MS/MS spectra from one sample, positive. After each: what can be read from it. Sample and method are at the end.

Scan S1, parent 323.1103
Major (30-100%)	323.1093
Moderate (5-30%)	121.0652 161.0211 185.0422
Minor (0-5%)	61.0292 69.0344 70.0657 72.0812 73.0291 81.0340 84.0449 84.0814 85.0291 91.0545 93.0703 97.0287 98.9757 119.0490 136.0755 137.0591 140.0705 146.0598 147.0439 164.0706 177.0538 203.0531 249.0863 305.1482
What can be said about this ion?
Fragments with one fitting formula: 140.0705 C7H10NO2+, 121.0652 C8H9O+, 97.0287 C5H5O2+, 93.0703 C7H9+, 91.0545 C7H7+, 85.0291 C4H5O2+, 84.0814 C5H10N+, 84.0449 C4H6NO+, 81.0340 C5H5O+, 73.0291 C3H5O2+, 72.0812 C4H10N+, 70.0657 C4H8N+. No confident formula. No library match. Energy setting: 27.5.

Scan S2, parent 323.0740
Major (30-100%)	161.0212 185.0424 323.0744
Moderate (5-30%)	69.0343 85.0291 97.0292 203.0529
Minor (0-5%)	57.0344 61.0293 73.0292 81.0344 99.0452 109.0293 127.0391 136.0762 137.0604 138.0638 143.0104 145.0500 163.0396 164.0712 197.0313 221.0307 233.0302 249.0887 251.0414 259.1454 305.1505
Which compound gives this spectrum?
Tentatively Benzoic acid + 1O, O-Hex, O=C(O)c1ccccc1OC1OC(CO)C(O)C(O)C1O or a related isomer (C13H16O8, [M+Na]+). Likely class: Organooxygen compounds. Energy setting: 27.5.
Possible structures for C13H16O8 [M+Na]+ (probability): 0.13 Benzoic acid + 1O, O-Hex, O=C(O)c1ccccc1OC1OC(CO)C(O)C(O)C1O | 0.06 glucosyl salicylate, O=C(OC1OC(CO)C(O)C(O)C1O)c1ccccc1O | 0.81 none of these
Peak formulas, by exact mass: m/z 61.0293 C2H5O2+ | m/z 69.0343 C4H5O+ | m/z 73.0292 C3H5O2+ | m/z 81.0344 C5H5O+ | m/z 85.0291 C4H5O2+ | m/z 97.0292 C5H5O2+ | m/z 127.0391 C6H7O3+ | m/z 137.0604 C8H9O2+ | m/z 161.0212 C7H6NaO3+ | m/z 185.0424 C6H10NaO5+ | m/z 203.0529 C6H12NaO6+ | m/z 323.0744 precursor

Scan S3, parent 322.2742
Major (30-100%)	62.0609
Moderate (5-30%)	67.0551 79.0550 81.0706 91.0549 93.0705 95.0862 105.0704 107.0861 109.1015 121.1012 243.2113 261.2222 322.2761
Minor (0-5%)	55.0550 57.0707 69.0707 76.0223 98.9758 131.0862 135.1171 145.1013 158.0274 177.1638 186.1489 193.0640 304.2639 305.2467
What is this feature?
A weak lead: NAE 18:3, C20H35NO2, [M+H]+. Energy setting: 27.5.
Peak formulas, by exact mass: m/z 62.0609 C2H8NO+ | m/z 67.0551 C5H7+ | m/z 79.0550 C6H7+ | m/z 81.0706 C6H9+ | m/z 91.0549 C7H7+ | m/z 93.0705 C7H9+ | m/z 95.0862 C7H11+ | m/z 105.0704 C8H9+ | m/z 107.0861 C8H11+ | m/z 109.1015 C8H13+ | m/z 121.1012 C9H13+ | m/z 131.0862 C10H11+ | m/z 243.2113 C18H27+ (C2H9NO2 lost) | m/z 261.2222 C18H29O+ (C2H7NO lost) | m/z 322.2761 precursor

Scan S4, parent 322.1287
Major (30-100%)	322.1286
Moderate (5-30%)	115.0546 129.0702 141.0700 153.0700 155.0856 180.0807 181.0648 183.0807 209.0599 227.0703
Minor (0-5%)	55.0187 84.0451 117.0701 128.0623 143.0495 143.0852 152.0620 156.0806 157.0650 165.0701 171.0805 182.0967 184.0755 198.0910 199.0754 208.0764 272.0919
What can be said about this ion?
Ion formula probably C16H20NO6+. Energy setting: 27.5.
Peak formulas, by exact mass: m/z 55.0187 C3H3O+ | m/z 84.0451 C4H6NO+ | m/z 115.0546 C9H7+ | m/z 117.0701 C9H9+ | m/z 128.0623 C10H8+• | m/z 129.0702 C10H9+ | m/z 141.0700 C11H9+ | m/z 143.0495 C10H7O+ | m/z 143.0852 C11H11+ | m/z 152.0620 C12H8+• | m/z 153.0700 C12H9+ | m/z 155.0856 C12H11+ | m/z 156.0806 C11H10N+ | m/z 157.0650 C11H9O+ | m/z 165.0701 C13H9+ | m/z 171.0805 C12H11O+ | m/z 180.0807 C13H10N+ | m/z 181.0648 C13H9O+ | m/z 182.0967 C13H12N+ | m/z 183.0807 C13H11O+ | m/z 184.0755 C12H10NO+ | m/z 198.0910 C13H12NO+ | m/z 199.0754 C13H11O2+ | m/z 208.0764 C14H10NO+ | m/z 209.0599 C14H9O2+ | m/z 227.0703 C14H11O3+ (C2H9NO3 lost) | m/z 272.0919 C15H14NO4+ (CH6O2 lost) | m/z 322.1286 precursor

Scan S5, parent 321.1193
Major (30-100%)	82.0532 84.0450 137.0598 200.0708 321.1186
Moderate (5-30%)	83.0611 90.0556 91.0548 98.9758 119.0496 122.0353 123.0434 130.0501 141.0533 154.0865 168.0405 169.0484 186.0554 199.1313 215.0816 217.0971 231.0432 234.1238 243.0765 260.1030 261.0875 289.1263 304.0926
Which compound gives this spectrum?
Ion formula probably C14H17N4O5+. Energy setting: 27.5.
Peak formulas, by exact mass: m/z 83.0611 C4H7N2+ | m/z 84.0450 C4H6NO+ | m/z 90.0556 C3H8NO2+ | m/z 91.0548 C7H7+ | m/z 119.0496 C8H7O+ | m/z 122.0353 C5H4N3O+ | m/z 123.0434 C7H7O2+ | m/z 130.0501 C5H8NO3+ | m/z 137.0598 C8H9O2+ | m/z 141.0533 C5H7N3O2+• | m/z 154.0865 C8H12NO2+ | m/z 168.0405 C6H6N3O3+ | m/z 169.0484 C6H7N3O3+• | m/z 186.0554 C11H8NO2+ | m/z 200.0708 C12H10NO2+ | m/z 215.0816 C12H11N2O2+ | m/z 217.0971 C12H13N2O2+ | m/z 234.1238 C12H16N3O2+ (C2HNO3 lost) | m/z 243.0765 C13H11N2O3+ (CH6N2O2 lost) | m/z 260.1030 C13H14N3O3+ (CH3NO2 lost) | m/z 261.0875 C13H13N2O4+ (CH4N2O lost) | m/z 304.0926 C14H14N3O5+ (NH3 lost) | m/z 321.1186 precursor

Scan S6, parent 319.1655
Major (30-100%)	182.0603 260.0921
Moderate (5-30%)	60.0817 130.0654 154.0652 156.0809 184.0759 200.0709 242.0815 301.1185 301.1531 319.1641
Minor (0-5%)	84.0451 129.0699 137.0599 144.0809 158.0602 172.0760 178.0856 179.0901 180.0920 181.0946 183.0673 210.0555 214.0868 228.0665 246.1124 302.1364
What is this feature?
Losses from the precursor: C3H9N to 260.0921. Candidate ion formulas, none certain: C17H23N2O4+ (score 0.65, explains 59%). The first would be C17H22N2O4 as [M+H]+. If C17H23N2O4+: fragment formulas: 260.0921 C14H14NO4+, 242.0815 C14H12NO3+, 200.0709 C12H10NO2+, 184.0759 C12H10NO+, 172.0760 C11H10NO+, 156.0809 C11H10N+, 154.0652 C11H8N+, 144.0809 C10H10N+, 130.0654 C9H8N+, 60.0817 C3H10N+. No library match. Energy setting: 27.5.

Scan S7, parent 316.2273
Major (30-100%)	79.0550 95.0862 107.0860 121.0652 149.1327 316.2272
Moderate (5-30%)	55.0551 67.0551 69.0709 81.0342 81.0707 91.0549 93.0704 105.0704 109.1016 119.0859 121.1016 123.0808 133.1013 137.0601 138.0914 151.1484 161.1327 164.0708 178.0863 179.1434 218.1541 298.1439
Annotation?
Likely the lipid FA 12:2 amide of tyramine (C20H29NO2, [M+H]+). Energy setting: 27.5.
Peak formulas, by exact mass: m/z 55.0551 C4H7+ | m/z 67.0551 C5H7+ | m/z 69.0709 C5H9+ | m/z 79.0550 C6H7+ | m/z 81.0342 C5H5O+ | m/z 81.0707 C6H9+ | m/z 91.0549 C7H7+ | m/z 93.0704 C7H9+ | m/z 95.0862 C7H11+ | m/z 105.0704 C8H9+ | m/z 107.0860 C8H11+ | m/z 109.1016 C8H13+ | m/z 119.0859 C9H11+ | m/z 121.0652 C8H9O+ | m/z 121.1016 C9H13+ | m/z 123.0808 C8H11O+ | m/z 133.1013 C10H13+ | m/z 137.0601 C8H9O2+ | m/z 138.0914 C8H12NO+ | m/z 149.1327 C11H17+ | m/z 151.1484 C11H19+ | m/z 161.1327 C12H17+ | m/z 164.0708 C9H10NO2+ | m/z 178.0863 C10H12NO2+ | m/z 179.1434 C12H19O+ | m/z 218.1541 C14H20NO+ (C6H10O lost) | m/z 316.2272 precursor

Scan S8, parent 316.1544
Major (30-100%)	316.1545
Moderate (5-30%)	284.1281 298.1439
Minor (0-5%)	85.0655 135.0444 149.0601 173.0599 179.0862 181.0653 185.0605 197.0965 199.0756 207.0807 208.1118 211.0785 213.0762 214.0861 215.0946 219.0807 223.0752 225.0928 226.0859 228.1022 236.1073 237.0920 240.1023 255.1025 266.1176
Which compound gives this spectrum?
Likely Cephalotaxine, COC1=CC23CCCN2CCc2cc4c(cc2C3C1O)OCO4 (C18H21NO4, [M+H]+). Energy setting: 27.5.
Possible structures for C18H21NO4 [M+H]+ (probability): 0.78 Cephalotaxine, COC1=CC23CCCN2CCc2cc4c(cc2C3C1O)OCO4 | 0.13 Erythratin, COC1CC23C(=CC1O)CCN2CCc1cc2c(cc13)OCO2 | 0.09 none of these
Peak formulas, by exact mass: m/z 85.0655 C5H9O+ | m/z 135.0444 C8H7O2+ methylenedioxybenzyl or methoxybenzoyl | m/z 149.0601 C9H9O2+ | m/z 173.0599 C11H9O2+ | m/z 179.0862 C14H11+ | m/z 181.0653 C13H9O+ | m/z 185.0605 C12H9O2+ | m/z 197.0965 C14H13O+ | m/z 199.0756 C13H11O2+ | m/z 207.0807 C15H11O+ | m/z 208.1118 C15H14N+ | m/z 214.0861 C13H12NO2+ | m/z 215.0946 C13H13NO2+• | m/z 219.0807 C16H11O+ (C2H11NO3 lost) | m/z 223.0752 C15H11O2+ (C3H11NO2 lost) | m/z 226.0859 C14H12NO2+ (C4H10O2 lost) | m/z 228.1022 C14H14NO2+ (C4H8O2 lost) | m/z 236.1073 C16H14NO+ (C2H8O3 lost) | m/z 237.0920 C16H13O2+ (C2H9NO2 lost) | m/z 240.1023 C15H14NO2+ (C3H8O2 lost) | m/z 255.1025 C16H15O3+ (C2H7NO lost) | m/z 266.1176 C17H16NO2+ (CH6O2 lost) | m/z 284.1281 C17H18NO3+ (CH4O lost) | m/z 298.1439 C18H20NO3+ (H2O lost) | m/z 316.1545 precursor

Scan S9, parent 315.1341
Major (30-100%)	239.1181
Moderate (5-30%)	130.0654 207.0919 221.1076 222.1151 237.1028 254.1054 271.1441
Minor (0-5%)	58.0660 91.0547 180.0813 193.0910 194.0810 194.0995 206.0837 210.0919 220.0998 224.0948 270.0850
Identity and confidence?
C17H19N2O4+; most likely C17H18N2O4 as [M+H]+. No structure assigned. Energy setting: 27.5.
Peak formulas, by exact mass: m/z 58.0660 C3H8N+ | m/z 130.0654 C9H8N+ | m/z 207.0919 C14H11N2+ | m/z 221.1076 C15H13N2+ (C2H6O4 lost) | m/z 222.1151 C15H14N2+• | m/z 237.1028 C15H13N2O+ (C2H6O3 lost) | m/z 239.1181 C15H15N2O+ (C2H4O3 lost) | m/z 271.1441 C16H19N2O2+ (CO2 lost)

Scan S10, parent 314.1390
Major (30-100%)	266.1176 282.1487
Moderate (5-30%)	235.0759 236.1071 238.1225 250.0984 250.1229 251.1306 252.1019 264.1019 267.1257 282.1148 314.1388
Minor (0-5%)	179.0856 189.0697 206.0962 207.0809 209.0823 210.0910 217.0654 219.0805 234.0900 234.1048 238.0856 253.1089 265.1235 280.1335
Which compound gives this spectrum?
C18H20NO4+; most likely C18H19NO4 as [M+H]+. No structure assigned. Energy setting: 27.5.

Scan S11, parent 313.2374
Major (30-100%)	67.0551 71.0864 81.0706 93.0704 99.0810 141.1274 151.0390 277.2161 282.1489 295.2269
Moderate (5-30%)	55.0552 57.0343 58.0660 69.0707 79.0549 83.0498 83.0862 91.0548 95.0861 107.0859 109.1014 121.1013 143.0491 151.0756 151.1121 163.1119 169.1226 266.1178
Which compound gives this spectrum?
C18H33O4+; most likely C18H32O4 as [M+H]+. No structure assigned. Energy setting: 27.5.
Possible structures for C18H32O4 [M+H]+ (probability): 0.14 CCCCCC(=O)CCCC(=O)CCCCCCCC(=O)O (in silico) | 0.86 none of these
Peak formulas, by exact mass: m/z 55.0552 C4H7+ | m/z 57.0343 C3H5O+ | m/z 67.0551 C5H7+ | m/z 69.0707 C5H9+ | m/z 71.0864 C5H11+ | m/z 79.0549 C6H7+ | m/z 81.0706 C6H9+ | m/z 83.0498 C5H7O+ | m/z 83.0862 C6H11+ | m/z 91.0548 C7H7+ | m/z 93.0704 C7H9+ | m/z 95.0861 C7H11+ | m/z 99.0810 C6H11O+ | m/z 107.0859 C8H11+ | m/z 109.1014 C8H13+ | m/z 121.1013 C9H13+ | m/z 141.1274 C9H17O+ | m/z 151.0756 C9H11O2+ | m/z 151.1121 C10H15O+ | m/z 163.1119 C11H15O+ | m/z 169.1226 C10H17O2+ | m/z 277.2161 C18H29O2+ (2 H2O lost) | m/z 295.2269 C18H31O3+ (H2O lost)

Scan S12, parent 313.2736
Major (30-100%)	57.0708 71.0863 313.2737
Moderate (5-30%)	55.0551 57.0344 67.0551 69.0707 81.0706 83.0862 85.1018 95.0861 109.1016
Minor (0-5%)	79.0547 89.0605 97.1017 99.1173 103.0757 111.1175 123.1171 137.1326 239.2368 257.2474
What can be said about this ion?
Likely the lipid MG 16:0 (C19H38O4, [M+H-H2O]+). Energy setting: 27.5.
Peak formulas, by exact mass: m/z 55.0551 C4H7+ | m/z 57.0344 C3H5O+ | m/z 57.0708 C4H9+ | m/z 67.0551 C5H7+ | m/z 69.0707 C5H9+ | m/z 71.0863 C5H11+ | m/z 81.0706 C6H9+ | m/z 83.0862 C6H11+ | m/z 85.1018 C6H13+ | m/z 95.0861 C7H11+ | m/z 97.1017 C7H13+ | m/z 109.1016 C8H13+ | m/z 123.1171 C9H15+ | m/z 239.2368 C16H31O+ (C3H6O2 lost) | m/z 257.2474 C16H33O2+ (C3H4O lost) | m/z 313.2737 precursor

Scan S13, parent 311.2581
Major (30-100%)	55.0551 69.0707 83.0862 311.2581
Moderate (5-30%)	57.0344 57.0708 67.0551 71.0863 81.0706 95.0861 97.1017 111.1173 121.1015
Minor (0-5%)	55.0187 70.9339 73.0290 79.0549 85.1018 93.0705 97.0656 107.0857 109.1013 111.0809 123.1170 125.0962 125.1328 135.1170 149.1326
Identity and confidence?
A weak lead: MG 16:1, C19H36O4, [M+H-H2O]+. Energy setting: 27.5.
Peak formulas, by exact mass: m/z 55.0551 C4H7+ | m/z 57.0344 C3H5O+ | m/z 57.0708 C4H9+ | m/z 67.0551 C5H7+ | m/z 69.0707 C5H9+ | m/z 71.0863 C5H11+ | m/z 79.0549 C6H7+ | m/z 81.0706 C6H9+ | m/z 83.0862 C6H11+ | m/z 85.1018 C6H13+ | m/z 93.0705 C7H9+ | m/z 95.0861 C7H11+ | m/z 97.0656 C6H9O+ | m/z 97.1017 C7H13+ | m/z 107.0857 C8H11+ | m/z 109.1013 C8H13+ | m/z 111.0809 C7H11O+ | m/z 111.1173 C8H15+ | m/z 121.1015 C9H13+ | m/z 135.1170 C10H15+ | m/z 149.1326 C11H17+ | m/z 311.2581 precursor

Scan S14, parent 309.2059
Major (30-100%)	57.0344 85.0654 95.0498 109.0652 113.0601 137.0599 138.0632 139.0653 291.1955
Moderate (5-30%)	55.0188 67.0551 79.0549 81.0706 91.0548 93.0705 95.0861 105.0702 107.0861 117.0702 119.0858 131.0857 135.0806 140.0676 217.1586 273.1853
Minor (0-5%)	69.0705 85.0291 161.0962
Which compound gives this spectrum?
Losses from the precursor: H2O to 291.1955, 2 H2O to 273.1853. Fragments with one fitting formula: 135.0806 C9H11O+, 131.0857 C10H11+, 119.0858 C9H11+, 117.0702 C9H9+, 113.0601 C6H9O2+, 109.0652 C7H9O+, 107.0861 C8H11+, 105.0702 C8H9+, 95.0861 C7H11+, 95.0498 C6H7O+, 93.0705 C7H9+, 91.0548 C7H7+, 85.0654 C5H9O+, 81.0706 C6H9+, 79.0549 C6H7+. No confident formula. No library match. Energy setting: 27.5.

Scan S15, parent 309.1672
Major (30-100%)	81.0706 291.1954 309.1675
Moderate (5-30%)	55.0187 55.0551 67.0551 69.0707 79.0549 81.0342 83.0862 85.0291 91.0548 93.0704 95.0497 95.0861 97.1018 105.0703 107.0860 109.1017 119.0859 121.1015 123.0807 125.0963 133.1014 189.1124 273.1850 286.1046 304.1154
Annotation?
C15H26NaO5+; most likely C15H26O5 as [M+Na]+. No structure assigned. Energy setting: 27.5.
Peak formulas, by exact mass: m/z 55.0187 C3H3O+ | m/z 55.0551 C4H7+ | m/z 67.0551 C5H7+ | m/z 69.0707 C5H9+ | m/z 79.0549 C6H7+ | m/z 81.0342 C5H5O+ | m/z 81.0706 C6H9+ | m/z 83.0862 C6H11+ | m/z 85.0291 C4H5O2+ | m/z 91.0548 C7H7+ | m/z 93.0704 C7H9+ | m/z 95.0497 C6H7O+ | m/z 95.0861 C7H11+ | m/z 97.1018 C7H13+ | m/z 105.0703 C8H9+ | m/z 107.0860 C8H11+ | m/z 109.1017 C8H13+ | m/z 119.0859 C9H11+ | m/z 121.1015 C9H13+ | m/z 123.0807 C8H11O+ | m/z 125.0963 C8H13O+ | m/z 133.1014 C10H13+ | m/z 189.1124 C9H17O4+ | m/z 309.1675 precursor

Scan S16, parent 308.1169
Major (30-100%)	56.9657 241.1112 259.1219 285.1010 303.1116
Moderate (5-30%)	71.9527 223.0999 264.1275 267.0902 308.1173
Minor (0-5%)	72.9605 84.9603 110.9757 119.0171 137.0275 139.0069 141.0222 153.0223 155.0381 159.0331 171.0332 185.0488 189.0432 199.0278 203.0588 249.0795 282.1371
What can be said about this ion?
Reads as calcium adduct ion (CaC14H22NO4+). Energy setting: 27.5.

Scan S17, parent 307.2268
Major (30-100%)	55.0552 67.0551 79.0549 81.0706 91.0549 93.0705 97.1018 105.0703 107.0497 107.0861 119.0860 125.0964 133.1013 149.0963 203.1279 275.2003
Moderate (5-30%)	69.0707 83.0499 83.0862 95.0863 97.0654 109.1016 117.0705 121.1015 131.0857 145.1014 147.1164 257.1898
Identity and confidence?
A weak lead: FA 18:4;O methyl ester, C19H30O3, [M+H]+. Energy setting: 27.5.
Peak formulas, by exact mass: m/z 55.0552 C4H7+ | m/z 67.0551 C5H7+ | m/z 69.0707 C5H9+ | m/z 79.0549 C6H7+ | m/z 81.0706 C6H9+ | m/z 83.0499 C5H7O+ | m/z 83.0862 C6H11+ | m/z 91.0549 C7H7+ | m/z 93.0705 C7H9+ | m/z 95.0863 C7H11+ | m/z 97.0654 C6H9O+ | m/z 97.1018 C7H13+ | m/z 105.0703 C8H9+ | m/z 107.0497 C7H7O+ | m/z 107.0861 C8H11+ | m/z 109.1016 C8H13+ | m/z 117.0705 C9H9+ | m/z 119.0860 C9H11+ | m/z 121.1015 C9H13+ | m/z 125.0964 C8H13O+ | m/z 131.0857 C10H11+ | m/z 133.1013 C10H13+ | m/z 145.1014 C11H13+ | m/z 147.1164 C11H15+ | m/z 149.0963 C10H13O+ | m/z 257.1898 C18H25O+ (CH6O2 lost) | m/z 275.2003 C18H27O2+ (CH4O lost)

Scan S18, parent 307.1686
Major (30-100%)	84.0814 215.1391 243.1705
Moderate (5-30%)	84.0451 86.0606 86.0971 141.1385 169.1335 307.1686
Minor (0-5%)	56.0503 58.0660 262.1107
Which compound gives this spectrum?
Candidate ion formulas, none certain: C13H27N2O4S+ (score 0.80, explains 93%). The first would be C13H26N2O4S as [M+H]+. If C13H27N2O4S+: main product ions: 243.1705 C12H23N2O3+, 215.1391 C10H19N2O3+, 169.1335 C9H17N2O+, 141.1385 C8H17N2+, 86.0971 C5H12N+, 86.0606 C4H8NO+, 84.0814 C5H10N+, 84.0451 C4H6NO+, 58.0660 C3H8N+. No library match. Energy setting: 27.5.

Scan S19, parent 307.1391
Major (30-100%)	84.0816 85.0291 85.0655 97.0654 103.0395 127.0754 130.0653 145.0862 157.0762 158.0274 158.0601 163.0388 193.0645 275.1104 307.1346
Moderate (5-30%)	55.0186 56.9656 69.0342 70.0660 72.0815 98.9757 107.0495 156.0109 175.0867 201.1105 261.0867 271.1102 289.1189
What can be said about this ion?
Losses from the precursor: C6H10O5 to 145.0862, C6H12O6 to 127.0754. Fragments with one fitting formula: 157.0762 C10H9N2+, 145.0862 C7H13O3+, 130.0653 C9H8N+, 127.0754 C7H11O2+, 107.0495 C7H7O+, 103.0395 C4H7O3+, 97.0654 C6H9O+, 85.0655 C5H9O+, 85.0291 C4H5O2+, 84.0816 C5H10N+, 72.0815 C4H10N+, 69.0342 C4H5O+. Commonly read as 130.0653 (indole methylene), 84.0816 (lysine or pipecolate immonium), though other structures fit. No confident formula. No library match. Energy setting: 27.5.

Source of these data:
Study organism: Erythrina variegata
Mass spectrometer: Q Exactive
Dataset: Reference metabolome of Erythrina variegata, several tissues, redundant spectra removed
